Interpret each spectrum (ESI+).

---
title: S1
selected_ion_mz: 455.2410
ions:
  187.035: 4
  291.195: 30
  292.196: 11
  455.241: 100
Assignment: C25H36NaO6+; most likely C25H36O6 as [M+Na]+. No structure assigned. Confidence 0.86. It comes off at 404 s.
Peak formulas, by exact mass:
  m/z 455.241 precursor
  m/z 291.195 C16H28NaO3+

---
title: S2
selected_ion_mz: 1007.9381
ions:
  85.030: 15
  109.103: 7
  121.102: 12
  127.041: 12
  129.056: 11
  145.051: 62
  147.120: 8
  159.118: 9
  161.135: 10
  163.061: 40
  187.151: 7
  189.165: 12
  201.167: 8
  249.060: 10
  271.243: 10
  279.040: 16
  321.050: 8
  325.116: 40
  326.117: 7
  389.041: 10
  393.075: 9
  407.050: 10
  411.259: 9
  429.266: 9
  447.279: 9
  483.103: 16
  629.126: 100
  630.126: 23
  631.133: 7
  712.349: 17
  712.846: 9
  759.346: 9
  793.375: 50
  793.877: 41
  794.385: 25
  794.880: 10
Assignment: Fragments with one fitting formula: 159.118 C12H15+, 129.056 C6H9O3+, 121.102 C9H13+, 85.030 C4H5O2+. It comes off at 327 s.

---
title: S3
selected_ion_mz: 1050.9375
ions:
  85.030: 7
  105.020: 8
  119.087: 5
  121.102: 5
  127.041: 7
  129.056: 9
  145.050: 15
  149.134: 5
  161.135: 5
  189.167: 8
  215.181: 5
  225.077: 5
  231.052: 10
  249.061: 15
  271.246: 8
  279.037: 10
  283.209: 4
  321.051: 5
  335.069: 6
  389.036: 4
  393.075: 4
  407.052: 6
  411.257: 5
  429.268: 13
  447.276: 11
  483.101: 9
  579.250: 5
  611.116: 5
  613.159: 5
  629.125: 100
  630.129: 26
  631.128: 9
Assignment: Fragments with one fitting formula: 127.041 C6H7O3+, 105.020 C3H5O4+. It comes off at 330 s.

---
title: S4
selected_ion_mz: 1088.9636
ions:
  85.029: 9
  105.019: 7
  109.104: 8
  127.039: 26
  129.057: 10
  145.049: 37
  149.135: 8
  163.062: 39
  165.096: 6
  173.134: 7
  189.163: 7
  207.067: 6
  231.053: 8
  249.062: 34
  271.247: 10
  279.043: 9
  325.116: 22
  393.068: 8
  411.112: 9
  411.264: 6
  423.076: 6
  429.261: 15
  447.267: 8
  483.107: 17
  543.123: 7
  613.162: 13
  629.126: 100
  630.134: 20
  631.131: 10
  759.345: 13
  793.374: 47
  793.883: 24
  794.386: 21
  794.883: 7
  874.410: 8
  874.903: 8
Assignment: Fragments with one fitting formula: 173.134 C13H17+, 105.019 C3H5O4+, 85.029 C4H5O2+. It comes off at 320 s.

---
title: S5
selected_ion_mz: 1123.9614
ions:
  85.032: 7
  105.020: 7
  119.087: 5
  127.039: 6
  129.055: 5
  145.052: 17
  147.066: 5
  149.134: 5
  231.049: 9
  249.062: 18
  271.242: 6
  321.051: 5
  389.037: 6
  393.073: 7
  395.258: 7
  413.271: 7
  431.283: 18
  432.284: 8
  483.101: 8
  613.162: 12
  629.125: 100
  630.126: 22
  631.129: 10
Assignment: Fragments with one fitting formula: 149.134 C11H17+, 119.087 C9H11+. It comes off at 335 s.

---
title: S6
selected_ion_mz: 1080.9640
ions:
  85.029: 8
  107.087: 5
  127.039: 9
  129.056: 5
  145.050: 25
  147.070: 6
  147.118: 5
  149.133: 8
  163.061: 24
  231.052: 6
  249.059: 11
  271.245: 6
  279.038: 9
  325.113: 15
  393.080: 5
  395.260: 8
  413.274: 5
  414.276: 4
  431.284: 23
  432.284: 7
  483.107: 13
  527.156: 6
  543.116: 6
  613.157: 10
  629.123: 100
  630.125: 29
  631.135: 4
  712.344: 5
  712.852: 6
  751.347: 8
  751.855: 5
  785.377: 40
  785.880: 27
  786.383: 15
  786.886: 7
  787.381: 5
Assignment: Fragments with one fitting formula: 149.133 C11H17+, 85.029 C4H5O2+. It comes off at 333 s.

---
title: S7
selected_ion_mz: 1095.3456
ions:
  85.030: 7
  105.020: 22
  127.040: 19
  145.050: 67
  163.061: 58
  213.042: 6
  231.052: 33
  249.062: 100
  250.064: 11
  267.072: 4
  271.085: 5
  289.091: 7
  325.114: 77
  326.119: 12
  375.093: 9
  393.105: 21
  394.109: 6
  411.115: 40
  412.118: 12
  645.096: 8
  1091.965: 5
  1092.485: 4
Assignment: Fragments with one fitting formula: 127.040 C6H7O3+, 105.020 C3H5O4+, 85.030 C4H5O2+. It comes off at 319 s.

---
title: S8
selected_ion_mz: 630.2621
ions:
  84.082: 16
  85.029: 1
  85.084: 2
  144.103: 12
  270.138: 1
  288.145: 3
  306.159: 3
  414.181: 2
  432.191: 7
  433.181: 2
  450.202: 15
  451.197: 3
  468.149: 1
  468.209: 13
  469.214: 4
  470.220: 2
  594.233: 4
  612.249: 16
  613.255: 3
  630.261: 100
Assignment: Precursor loses C6H10O5 to 468.209, C6H12O6 to 450.202, C12H20O10 to 306.159. Fragments with one fitting formula: 85.029 C4H5O2+, 84.082 C5H10N+. It comes off at 317 s.

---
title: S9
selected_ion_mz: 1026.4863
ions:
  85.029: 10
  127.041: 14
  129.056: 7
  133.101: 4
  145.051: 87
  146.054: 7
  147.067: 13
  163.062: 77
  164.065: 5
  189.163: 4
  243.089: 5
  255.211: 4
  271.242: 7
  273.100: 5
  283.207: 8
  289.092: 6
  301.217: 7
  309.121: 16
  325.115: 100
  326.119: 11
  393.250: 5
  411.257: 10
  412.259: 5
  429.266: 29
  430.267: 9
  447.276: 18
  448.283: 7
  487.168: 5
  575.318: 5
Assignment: Fragments with one fitting formula: 129.056 C6H9O3+, 85.029 C4H5O2+. It comes off at 316 s.

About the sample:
Source given for the study: food metagenome
Acquired on: maXis
Study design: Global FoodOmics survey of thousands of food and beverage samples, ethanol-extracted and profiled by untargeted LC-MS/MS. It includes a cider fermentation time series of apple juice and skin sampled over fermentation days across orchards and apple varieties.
Sample: extract: ethanol-water; method: C18 reverse phase, positive ESI, maXis Impact HD; material: food
Data set: GFOP - Food - Plate1-26;28
Tags: Food, Global FoodOmics, GFOP, Beverage
Repository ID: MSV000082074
